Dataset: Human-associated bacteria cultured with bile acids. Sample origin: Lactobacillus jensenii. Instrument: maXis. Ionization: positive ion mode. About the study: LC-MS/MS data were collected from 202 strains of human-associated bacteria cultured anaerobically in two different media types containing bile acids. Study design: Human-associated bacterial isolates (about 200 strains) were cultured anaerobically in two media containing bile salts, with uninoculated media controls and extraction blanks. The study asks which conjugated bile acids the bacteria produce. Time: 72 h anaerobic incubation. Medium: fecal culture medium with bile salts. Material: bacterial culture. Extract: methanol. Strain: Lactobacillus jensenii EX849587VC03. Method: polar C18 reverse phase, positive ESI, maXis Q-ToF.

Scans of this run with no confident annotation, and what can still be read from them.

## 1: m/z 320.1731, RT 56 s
	peak 261.1249 I=100 <C14H17N2O3+>
	peak 233.1278 I=52 <C13H17N2O2+>
	peak 320.1718 I=29 <precursor>
	peak 98.0593 I=18 <C5H8NO+>
	peak 107.0492 I=15 <C7H7O+>
	peak 262.1287 I=15
	peak 136.0758 I=13 <C8H10NO+>
	peak 155.0798 I=13 <C5H9N5O+•>
	peak 216.1011 I=11 <C13H14NO2+>
	peak 86.0990 I=10
	peak 85.0409 I=10
	peak 234.1317 I=7
	peak 112.0848 I=6
	peak 146.0614 I=6
	peak 134.0609 I=6 <C8H8NO+>
	peak 129.1012 I=6
	peak 188.1072 I=6 <C12H14NO+>
	peak 84.0823 I=5
	peak 303.1505 I=5
	peak 127.0857 I=5 <C6H11N2O+>
	peak 110.0712 I=4
	peak 130.0852 I=4
Best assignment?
[M+H]+ of C15H21N5O3; a weak lead is N=C(N)NCCCC1NC(=O)C(Cc2ccc(O)cc2)NC1=O or something close to it. Estimated probability 0.69.
Chance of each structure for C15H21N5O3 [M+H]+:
  N=C(N)NCCCC1NC(=O)C(Cc2ccc(O)cc2)NC1=O: 0.69
  other: 0.31

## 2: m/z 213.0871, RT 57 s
	peak 125.0708 I=100 <C6H9N2O+>
	peak 116.0710 I=29 <C5H10NO2+>
	peak 195.0786 I=22
	peak 153.0662 I=22 <C7H9N2O2+>
	peak 86.0963 I=9
	peak 110.0701 I=7
	peak 84.0807 I=7 <C5H10N+>
	peak 144.1029 I=6
	peak 155.0837 I=6
	peak 87.0253 I=5
	peak 172.9510 I=5
	peak 85.0239 I=4
	peak 88.0389 I=4
	peak 155.1533 I=4
	peak 122.0236 I=4
	peak 156.0808 I=4
	peak 84.9604 I=3
	peak 126.0559 I=3
	peak 127.0793 I=3
	peak 181.0262 I=3
	peak 113.0706 I=3
	peak 86.0634 I=3
What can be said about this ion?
C9H13N2O4+; most likely C9H12N2O4 as [M+H]+. No structure assigned. Estimated probability 0.79.
Chance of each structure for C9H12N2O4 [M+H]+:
  O=C(O)CC1NC(=O)C2CCCN2C1=O: 0.14
  CC(=O)C1NC(=O)C2(O)CCCN2C1=O (in silico): 0.03
  other: 0.83

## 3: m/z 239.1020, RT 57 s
	peak 136.0749 I=100 <C8H10NO+>
	peak 165.0540 I=29 <C9H9O3+>
	peak 182.0838 I=18
	peak 156.1000 I=12
	peak 119.0497 I=10 <C8H7O+>
	peak 94.0286 I=10 <C5H4NO+>
	peak 110.0716 I=10
	peak 84.0788 I=9
	peak 213.0320 I=9
	peak 95.0486 I=8 <C6H7O+>
	peak 137.0768 I=8
	peak 188.9254 I=8
	peak 111.0965 I=8
	peak 123.0438 I=8 <C7H7O2+>
	peak 142.9454 I=8
	peak 181.1019 I=7
	peak 95.0617 I=7
	peak 120.0827 I=7
	peak 163.1287 I=7
	peak 185.1122 I=6
	peak 183.1514 I=6
	peak 128.0720 I=6
Which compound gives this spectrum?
Likely Gly-Tyr, NCC(=O)NC(Cc1ccc(O)cc1)C(=O)O or a close isomer (C11H14N2O4, [M+H]+). Estimated probability 0.88.
Chance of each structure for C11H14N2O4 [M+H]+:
  Gly-Tyr, NCC(=O)NC(Cc1ccc(O)cc1)C(=O)O: 0.36
  3-(4-hydroxyphenyl)-2-(methylcarbamoylamino)propanoic acid, CNC(=O)NC(Cc1ccc(O)cc1)C(=O)O: 0.05
  other: 0.59

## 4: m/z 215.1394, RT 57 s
	peak 125.0706 I=100 <C6H9N2O+>
	peak 116.0705 I=51 <C5H10NO2+>
	peak 126.0739 I=26
	peak 153.0684 I=21
	peak 195.0746 I=15
	peak 127.0866 I=13 <C6H11N2O+>
	peak 84.0814 I=12 <C5H10N+>
	peak 81.0712 I=8
	peak 84.9584 I=7
	peak 168.0100 I=7
	peak 129.0921 I=7
	peak 81.0297 I=5
	peak 155.0862 I=5
	peak 111.0498 I=5
	peak 186.0055 I=5
	peak 150.9512 I=5
	peak 168.9995 I=5
	peak 111.0934 I=4
	peak 135.0551 I=4 <C7H7N2O+>
	peak 98.0972 I=4 <C6H12N+>
	peak 154.0533 I=4
	peak 186.0873 I=4
Annotation?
C10H19N2O3+; most likely C10H18N2O3 as [M+H]+. No structure assigned. Estimated probability 0.75.

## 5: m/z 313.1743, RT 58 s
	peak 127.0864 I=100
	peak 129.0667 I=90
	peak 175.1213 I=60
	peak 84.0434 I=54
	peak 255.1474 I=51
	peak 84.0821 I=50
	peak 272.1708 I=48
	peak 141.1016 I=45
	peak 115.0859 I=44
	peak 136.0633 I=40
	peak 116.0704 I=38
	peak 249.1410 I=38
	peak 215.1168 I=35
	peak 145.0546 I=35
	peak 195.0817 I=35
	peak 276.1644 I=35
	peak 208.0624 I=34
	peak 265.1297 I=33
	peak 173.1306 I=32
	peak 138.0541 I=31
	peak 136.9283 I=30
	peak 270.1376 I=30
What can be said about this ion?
Fragments with one fitting formula: 116.0704 C5H10NO2+, 115.0859 C5H11N2O+. No formula scored well. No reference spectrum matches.

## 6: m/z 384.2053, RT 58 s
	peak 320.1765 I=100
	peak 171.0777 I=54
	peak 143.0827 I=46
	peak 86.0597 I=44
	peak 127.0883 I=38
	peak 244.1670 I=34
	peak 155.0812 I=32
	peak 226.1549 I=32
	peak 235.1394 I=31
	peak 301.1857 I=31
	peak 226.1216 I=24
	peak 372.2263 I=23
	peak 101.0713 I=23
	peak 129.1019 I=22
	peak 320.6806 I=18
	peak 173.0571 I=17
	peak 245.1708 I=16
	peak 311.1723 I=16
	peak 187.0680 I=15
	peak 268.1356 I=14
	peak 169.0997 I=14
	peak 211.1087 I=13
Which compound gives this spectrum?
Fragments with one fitting formula: 101.0713 C4H9N2O+, 86.0597 C4H8NO+. No formula scored well. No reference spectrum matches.

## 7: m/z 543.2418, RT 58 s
	peak 187.1088 I=100 <C8H15N2O3+>
	peak 357.1776 I=77
	peak 171.0769 I=35 <C7H11N2O3+>
	peak 244.1273 I=22 <C8H16N6O3+•>
	peak 86.0623 I=18
	peak 127.0868 I=15 <C6H11N2O+>
	peak 102.0562 I=13
	peak 543.2366 I=13 <precursor>
	peak 358.1865 I=11
	peak 143.0821 I=10 <C6H11N2O2+>
	peak 84.0831 I=10
	peak 318.1355 I=9
	peak 188.1076 I=9 <C12H14NO+>
	peak 286.1466 I=8
	peak 368.1938 I=8 <C16H26N5O5+>
	peak 372.1577 I=8
	peak 355.1675 I=8
	peak 359.1854 I=8
	peak 415.1845 I=7
	peak 186.1229 I=7 <C8H16N3O2+>
	peak 155.0703 I=7 <C8H11O3+>
	peak 227.1209 I=7
Best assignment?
C22H35N6O10+; most likely C22H34N6O10 as [M+H]+. No structure assigned. A better scan would help confirm this. Estimated probability 0.80.

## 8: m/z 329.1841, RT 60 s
	peak 155.0815 I=100 <C7H11N2O2+>
	peak 127.0865 I=89 <C6H11N2O+>
	peak 110.0703 I=18 <C5H8N3+>
	peak 156.0735 I=15
	peak 169.1379 I=13
	peak 329.1879 I=12
	peak 136.0663 I=11
	peak 169.0652 I=11 <C12H9O+>
	peak 237.8962 I=10
	peak 173.0918 I=10 <C7H13N2O3+>
	peak 235.1146 I=10
	peak 187.0016 I=10
	peak 199.1117 I=10
	peak 139.1256 I=9
	peak 197.1282 I=9 <C10H17N2O2+>
	peak 289.0329 I=9
	peak 168.1378 I=8 <C10H18NO+>
	peak 102.0559 I=8 <C4H8NO2+>
	peak 235.0873 I=8
	peak 110.0990 I=8
	peak 122.0758 I=7
	peak 126.0578 I=7
What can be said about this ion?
Best ion formula, uncertain: C14H25N4O5+. A better scan would help confirm this. Estimated probability 0.79.

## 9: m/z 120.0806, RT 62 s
	peak 103.0541 I=100 <C8H7+>
	peak 77.0390 I=60 <C6H5+>
	peak 91.0532 I=45
	peak 102.0473 I=18 <C8H6+•>
	peak 120.0801 I=16 <precursor>
	peak 105.0447 I=15
	peak 118.0869 I=14
	peak 93.0681 I=13
	peak 104.0547 I=12
	peak 118.0627 I=11
	peak 81.0333 I=7
	peak 95.0506 I=7
	peak 78.9960 I=5
	peak 92.0594 I=5
	peak 79.0529 I=5
	peak 101.9393 I=3
Which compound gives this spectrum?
Ion formula C8H10N+; adduct and structure open. A better scan would help confirm this. Estimated probability 0.98.

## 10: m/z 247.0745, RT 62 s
	peak 126.0368 I=100 <C6H8NS+>
	peak 229.0640 I=71 <C9H13N2O3S+>
	peak 144.0471 I=54 <C6H10NOS+>
	peak 183.0624 I=37
	peak 247.0760 I=33 <precursor>
	peak 86.0956 I=26 <C5H12N+>
	peak 127.0381 I=20
	peak 84.0789 I=16
	peak 96.0799 I=16 <C6H10N+>
	peak 230.0698 I=15
	peak 115.0497 I=14 <C4H7N2O2+>
	peak 142.0788 I=13
	peak 143.1185 I=13 <C7H15N2O+>
	peak 226.1546 I=13
	peak 114.0341 I=13
	peak 112.0838 I=12
	peak 181.0594 I=12
	peak 84.0432 I=11
	peak 88.0400 I=10 <C3H6NO2+>
	peak 139.0515 I=10
	peak 234.0920 I=10
	peak 181.0964 I=10 <C9H13N2O2+>
Best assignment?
Best ion formula, uncertain: C9H15N2O4S+. Estimated probability 0.58.
Chance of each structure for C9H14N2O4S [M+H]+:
  CC(=O)C(O)CC1C2NC(=O)NC2CS1=O (in silico): 0.16
  other: 0.84

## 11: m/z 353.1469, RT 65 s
	peak 188.0682 I=100 <C9H11NNaO2+>
	peak 120.0826 I=42
	peak 166.0854 I=32 <C9H12NO2+>
	peak 84.0805 I=29 <C5H10N+>
	peak 121.0839 I=16
	peak 152.0825 I=15 <C9H12O2+•>
	peak 351.1651 I=15
	peak 82.0638 I=13
	peak 129.1029 I=13 <C6H13N2O+>
	peak 125.0727 I=12
	peak 143.1186 I=12 <C7H15N2O+>
	peak 301.1573 I=11
	peak 83.9521 I=10
	peak 260.8230 I=10
	peak 201.0789 I=10
	peak 304.1679 I=10
	peak 224.0781 I=9
	peak 252.1337 I=9
	peak 262.1929 I=9
	peak 102.0517 I=9
	peak 130.0507 I=9 <C5H8NO3+>
	peak 198.1329 I=9
Annotation?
Likely Phenylalanine, NC(Cc1ccccc1)C(=O)O (C9H11NO2, [2M+Na]+). Another ion of the same compound would help confirm this. Estimated probability 0.79.

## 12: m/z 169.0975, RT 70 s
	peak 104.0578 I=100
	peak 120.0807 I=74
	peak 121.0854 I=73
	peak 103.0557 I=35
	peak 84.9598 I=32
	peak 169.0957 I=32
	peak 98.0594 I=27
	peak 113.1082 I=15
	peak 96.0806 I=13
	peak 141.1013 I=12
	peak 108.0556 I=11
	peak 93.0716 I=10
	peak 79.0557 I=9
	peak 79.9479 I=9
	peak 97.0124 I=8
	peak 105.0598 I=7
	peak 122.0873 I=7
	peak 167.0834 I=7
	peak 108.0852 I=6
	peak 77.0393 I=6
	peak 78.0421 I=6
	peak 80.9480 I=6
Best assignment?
Best ion formula, uncertain: C8H13N2O2+.

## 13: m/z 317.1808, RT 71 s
	peak 143.1181 I=100 <C7H15N2O+>
	peak 86.0971 I=69 <C5H12N+>
	peak 147.0777 I=25
	peak 110.0716 I=18 <C5H8N3+>
	peak 171.1118 I=16 <C8H15N2O2+>
	peak 136.0754 I=15 <C8H10NO+>
	peak 197.1068 I=13
	peak 236.8431 I=13
	peak 97.0801 I=13
	peak 113.0712 I=13 <C5H9N2O+>
	peak 167.0967 I=12
	peak 143.0837 I=12
	peak 181.0463 I=12
	peak 186.1186 I=11
	peak 129.1021 I=11 <C6H13N2O+>
	peak 155.0370 I=10
	peak 102.0728 I=10
	peak 171.0800 I=10
	peak 299.1681 I=10
	peak 127.0519 I=9
	peak 170.0621 I=9
	peak 122.0713 I=9 <C6H8N3+>
What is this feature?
C13H25N4O5+; most likely C13H24N4O5 as [M+H]+. No structure assigned. A better scan would help confirm this. Estimated probability 0.78.
Chance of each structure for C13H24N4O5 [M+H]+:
  Gly-Leu-Gln, CC(C)CC(NC(=O)CN)C(=O)NC(CCC(N)=O)C(=O)O: 0.12
  Gly-Ile-Gln, CCC(C)C(NC(=O)CN)C(=O)NC(CCC(N)=O)C(=O)O: 0.09
  other: 0.79

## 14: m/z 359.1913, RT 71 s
	peak 189.0880 I=100 <C7H13N2O4+>
	peak 86.0600 I=60 <C4H8NO+>
	peak 143.1178 I=29 <C7H15N2O+>
	peak 86.0959 I=23 <C5H12N+>
	peak 201.1240 I=16 <C9H17N2O3+>
	peak 203.1028 I=15 <C8H15N2O4+>
	peak 224.0319 I=14
	peak 110.0735 I=12
	peak 75.0553 I=12 <C2H7N2O+>
	peak 198.0895 I=12 <C10H14O4+•>
	peak 175.0416 I=11
	peak 229.1205 I=11 <C13H15N3O+•>
	peak 244.1442 I=10 <C14H18N3O+>
	peak 171.1094 I=10
	peak 357.2303 I=10
	peak 130.0504 I=10 <C5H8NO3+>
	peak 251.0748 I=10
	peak 85.0390 I=9 <C3H5N2O+>
	peak 97.0267 I=9
	peak 205.1013 I=9
	peak 309.1570 I=9 <C14H21N4O4+>
	peak 112.0871 I=9 <C5H10N3+>
Best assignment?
C15H27N4O6+; most likely C15H26N4O6 as [M+H]+. No structure assigned. A better scan would help confirm this. Estimated probability 0.82.
Chance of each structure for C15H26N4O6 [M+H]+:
  CC(C)CC(NC(=O)CN)C(=O)N1CC(O)CC1C(=O)NCC(=O)O (in silico): 0.08
  CCC(C)C(NC(=O)CN)C(=O)N1CC(O)CC1C(=O)NCC(=O)O (in silico): 0.03
  other: 0.89

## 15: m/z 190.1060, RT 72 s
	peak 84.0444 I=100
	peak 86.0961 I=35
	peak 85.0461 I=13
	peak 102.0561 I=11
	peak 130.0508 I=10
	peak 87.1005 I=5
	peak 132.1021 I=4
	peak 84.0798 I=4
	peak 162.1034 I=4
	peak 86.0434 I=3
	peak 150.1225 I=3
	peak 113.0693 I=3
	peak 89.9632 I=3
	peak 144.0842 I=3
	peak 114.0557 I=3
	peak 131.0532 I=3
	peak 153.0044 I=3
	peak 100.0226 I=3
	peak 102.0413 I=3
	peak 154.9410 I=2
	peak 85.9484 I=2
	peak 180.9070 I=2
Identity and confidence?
Fragments with one fitting formula: 130.0508 C5H8NO3+, 86.0961 C5H12N+, 84.0444 C4H6NO+. No formula scored well. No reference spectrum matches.

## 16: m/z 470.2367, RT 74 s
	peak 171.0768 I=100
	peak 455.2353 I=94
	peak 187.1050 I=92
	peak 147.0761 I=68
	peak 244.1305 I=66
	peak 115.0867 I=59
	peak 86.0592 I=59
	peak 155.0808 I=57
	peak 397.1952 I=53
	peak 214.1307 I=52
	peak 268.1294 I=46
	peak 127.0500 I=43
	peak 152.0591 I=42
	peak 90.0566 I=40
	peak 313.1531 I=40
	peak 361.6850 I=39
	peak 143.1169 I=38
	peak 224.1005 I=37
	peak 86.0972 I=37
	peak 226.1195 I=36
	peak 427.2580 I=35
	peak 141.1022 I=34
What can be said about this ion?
Fragments with one fitting formula: 147.0761 C5H11N2O3+, 127.0500 C5H7N2O2+, 115.0867 C5H11N2O+, 86.0972 C5H12N+, 86.0592 C4H8NO+. No formula scored well. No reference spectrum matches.

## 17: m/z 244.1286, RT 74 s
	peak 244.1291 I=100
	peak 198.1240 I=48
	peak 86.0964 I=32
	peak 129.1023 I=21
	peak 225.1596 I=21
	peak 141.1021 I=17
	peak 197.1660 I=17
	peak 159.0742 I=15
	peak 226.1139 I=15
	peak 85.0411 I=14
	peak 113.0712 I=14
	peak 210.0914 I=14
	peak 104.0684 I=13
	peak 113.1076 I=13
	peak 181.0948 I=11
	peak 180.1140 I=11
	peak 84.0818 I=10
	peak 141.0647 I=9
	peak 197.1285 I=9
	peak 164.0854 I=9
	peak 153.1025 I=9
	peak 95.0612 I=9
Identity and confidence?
Best ion formula, uncertain: C10H18N3O4+.

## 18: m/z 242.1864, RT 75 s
	peak 225.1608 I=100 <C12H21N2O2+>
	peak 84.0815 I=90 <C5H10N+>
	peak 198.1263 I=66
	peak 141.1029 I=63 <C7H13N2O+>
	peak 112.0780 I=47
	peak 152.1443 I=44 <C10H18N+>
	peak 152.1196 I=40
	peak 86.0971 I=39 <C5H12N+>
	peak 85.0401 I=38 <C3H5N2O+>
	peak 141.0643 I=24
	peak 170.1002 I=23
	peak 113.1073 I=19 <C6H13N2+>
	peak 188.9250 I=19
	peak 116.0726 I=18
	peak 180.1465 I=18
	peak 110.0710 I=18 <C5H8N3+>
	peak 169.0992 I=16
	peak 210.0883 I=14
	peak 197.1668 I=14
	peak 142.1050 I=14
	peak 152.0729 I=14
	peak 115.0898 I=13
Annotation?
Best ion formula, uncertain: C12H24N3O2+. Estimated probability 0.80.

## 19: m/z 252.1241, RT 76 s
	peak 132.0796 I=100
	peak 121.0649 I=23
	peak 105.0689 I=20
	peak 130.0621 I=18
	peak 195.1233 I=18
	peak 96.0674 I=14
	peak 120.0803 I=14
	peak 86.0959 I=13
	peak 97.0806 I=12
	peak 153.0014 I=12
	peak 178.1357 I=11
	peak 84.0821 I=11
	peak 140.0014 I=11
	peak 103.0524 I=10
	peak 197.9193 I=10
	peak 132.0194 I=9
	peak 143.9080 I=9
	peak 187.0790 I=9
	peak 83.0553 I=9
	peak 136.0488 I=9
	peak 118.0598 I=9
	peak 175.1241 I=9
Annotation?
Ion formula C13H18NO4+; adduct and structure open. A better scan would help confirm this.

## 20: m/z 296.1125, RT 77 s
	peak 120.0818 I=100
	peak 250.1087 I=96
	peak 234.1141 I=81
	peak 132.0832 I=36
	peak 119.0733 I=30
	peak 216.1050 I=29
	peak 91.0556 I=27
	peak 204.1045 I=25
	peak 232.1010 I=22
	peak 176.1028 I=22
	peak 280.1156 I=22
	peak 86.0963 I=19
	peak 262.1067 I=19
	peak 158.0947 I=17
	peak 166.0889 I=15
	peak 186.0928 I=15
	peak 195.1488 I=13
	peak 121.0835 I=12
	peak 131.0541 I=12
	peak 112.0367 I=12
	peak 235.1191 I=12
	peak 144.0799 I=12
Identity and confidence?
Ion formula C14H18NO6+; adduct and structure open. A better scan would help confirm this.

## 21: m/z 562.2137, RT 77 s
	peak 280.1182 I=100 <C14H18NO5+>
	peak 234.1133 I=31 <C13H16NO3+>
	peak 262.1103 I=22
	peak 298.1246 I=15
	peak 115.0370 I=13
	peak 544.2166 I=13
	peak 97.0278 I=13 <C5H5O2+>
	peak 120.0802 I=13 <C8H10N+>
	peak 359.1618 I=11
	peak 281.1210 I=11
	peak 244.0981 I=11 <C14H14NO3+>
	peak 297.1382 I=11
	peak 476.2372 I=11
	peak 178.0850 I=10
	peak 190.0899 I=10
	peak 131.0581 I=10
	peak 165.0679 I=10
	peak 252.1222 I=9 <C13H18NO4+>
	peak 539.3049 I=9
	peak 139.0415 I=8
	peak 322.9145 I=8
	peak 133.0460 I=8
Which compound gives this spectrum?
Best ion formula, uncertain: C24H36NO14+. A better scan would help confirm this. Estimated probability 0.72.

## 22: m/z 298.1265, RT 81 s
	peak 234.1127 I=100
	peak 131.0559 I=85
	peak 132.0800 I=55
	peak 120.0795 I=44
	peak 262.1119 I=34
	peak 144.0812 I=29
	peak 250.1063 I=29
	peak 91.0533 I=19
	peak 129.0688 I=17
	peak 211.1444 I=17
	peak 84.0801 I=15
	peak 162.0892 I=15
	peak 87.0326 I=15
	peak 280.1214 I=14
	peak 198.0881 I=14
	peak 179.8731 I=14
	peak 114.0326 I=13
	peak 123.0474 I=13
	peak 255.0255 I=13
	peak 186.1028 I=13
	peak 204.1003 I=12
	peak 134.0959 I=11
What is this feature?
Best ion formula, uncertain: C14H20NO6+. A better scan would help confirm this.
